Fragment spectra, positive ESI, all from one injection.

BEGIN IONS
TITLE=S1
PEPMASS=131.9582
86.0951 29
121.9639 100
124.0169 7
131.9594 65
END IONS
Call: Reads as inorganic or metal-containing ion. Retention 596 s.

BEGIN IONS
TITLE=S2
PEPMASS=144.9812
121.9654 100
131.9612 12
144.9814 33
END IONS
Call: Reads as inorganic or metal-containing ion. Retention 597 s.

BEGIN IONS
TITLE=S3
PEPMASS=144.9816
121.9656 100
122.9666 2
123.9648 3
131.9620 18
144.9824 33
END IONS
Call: Reads as inorganic or metal-containing ion. Retention 598 s.

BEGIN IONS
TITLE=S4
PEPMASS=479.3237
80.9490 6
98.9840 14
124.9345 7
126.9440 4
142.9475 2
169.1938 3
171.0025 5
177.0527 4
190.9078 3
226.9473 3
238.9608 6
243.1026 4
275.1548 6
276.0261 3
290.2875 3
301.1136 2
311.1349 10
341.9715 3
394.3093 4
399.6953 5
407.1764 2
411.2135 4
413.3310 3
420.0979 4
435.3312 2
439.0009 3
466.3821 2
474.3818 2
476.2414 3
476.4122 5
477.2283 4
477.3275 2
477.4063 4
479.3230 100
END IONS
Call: Mass differences fit CO2 to 435.3312. Low-mass fragments fit 169.1938 C12H25+. Retention 598 s.

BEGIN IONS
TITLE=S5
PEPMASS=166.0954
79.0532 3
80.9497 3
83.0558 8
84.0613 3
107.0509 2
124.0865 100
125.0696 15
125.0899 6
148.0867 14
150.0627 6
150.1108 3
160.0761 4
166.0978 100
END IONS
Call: Likely formula C8H11N3O ([M+H]+, ion C8H12N3O+). Retention 598 s.
Peak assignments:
- 124.0865: C6H10N3+ loss of C2H2O
- 125.0696: C6H9N2O+ loss of C2H3N
- 148.0867: C8H10N3+ loss of H2O
- 166.0978: C8H12N3O+ (precursor)
Candidates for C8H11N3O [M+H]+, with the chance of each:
- CC(=O)Nc1ccc(C)c(N)n1 (in silico), p=0.08
- CC(=O)Nc1cc(C)cc(N)n1 (in silico), p=0.04
- CC(=O)Nc1nc(N)ccc1C (in silico), p=0.03
- none of these, p=0.85

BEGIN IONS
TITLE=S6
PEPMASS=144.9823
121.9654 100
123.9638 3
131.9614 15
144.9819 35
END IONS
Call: Reads as inorganic or metal-containing ion. Retention 599 s.

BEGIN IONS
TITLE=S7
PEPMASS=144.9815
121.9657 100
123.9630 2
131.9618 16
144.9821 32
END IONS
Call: Reads as inorganic or metal-containing ion. Retention 600 s.

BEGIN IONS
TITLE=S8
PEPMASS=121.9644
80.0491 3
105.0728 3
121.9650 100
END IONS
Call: Reads as inorganic or metal-containing ion. A better scan would help confirm this. Retention 601 s.

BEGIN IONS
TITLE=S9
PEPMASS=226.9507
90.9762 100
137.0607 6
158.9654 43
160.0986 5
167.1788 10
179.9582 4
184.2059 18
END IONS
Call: Likely salt cluster ion: C3H3O6Na4+. Retention 604 s.

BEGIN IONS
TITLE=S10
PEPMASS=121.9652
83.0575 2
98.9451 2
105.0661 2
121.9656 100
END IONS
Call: Reads as inorganic or metal-containing ion. A better scan would help confirm this. Retention 607 s.

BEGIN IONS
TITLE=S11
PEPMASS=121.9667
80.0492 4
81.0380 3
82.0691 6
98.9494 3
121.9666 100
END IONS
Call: Reads as inorganic or metal-containing ion. A better scan would help confirm this. Retention 615 s.

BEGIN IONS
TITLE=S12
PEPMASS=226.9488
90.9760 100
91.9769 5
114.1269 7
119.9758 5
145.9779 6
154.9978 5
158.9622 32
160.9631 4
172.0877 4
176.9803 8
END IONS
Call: Reads as inorganic or metal-containing ion. A better scan would help confirm this. Retention 620 s.

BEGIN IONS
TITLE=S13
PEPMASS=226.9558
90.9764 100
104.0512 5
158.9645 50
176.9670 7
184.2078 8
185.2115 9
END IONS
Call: Reads as inorganic or metal-containing ion. A better scan would help confirm this. Retention 622 s.

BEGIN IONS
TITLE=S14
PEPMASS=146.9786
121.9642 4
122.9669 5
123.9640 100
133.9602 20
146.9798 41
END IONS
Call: Reads as inorganic or metal-containing ion. Retention 625 s.

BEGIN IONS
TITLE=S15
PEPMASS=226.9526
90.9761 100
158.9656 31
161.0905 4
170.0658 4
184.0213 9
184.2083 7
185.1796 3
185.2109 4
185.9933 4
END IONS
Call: Likely salt cluster ion: C3H3O6Na4+. A better scan would help confirm this. Retention 629 s.

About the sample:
Organism: Homo sapiens
Instrument: maXis
Study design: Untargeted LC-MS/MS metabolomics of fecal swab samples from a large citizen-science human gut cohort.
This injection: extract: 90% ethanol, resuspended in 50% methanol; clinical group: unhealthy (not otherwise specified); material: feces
Title: AmericanGut3K dataset
Repository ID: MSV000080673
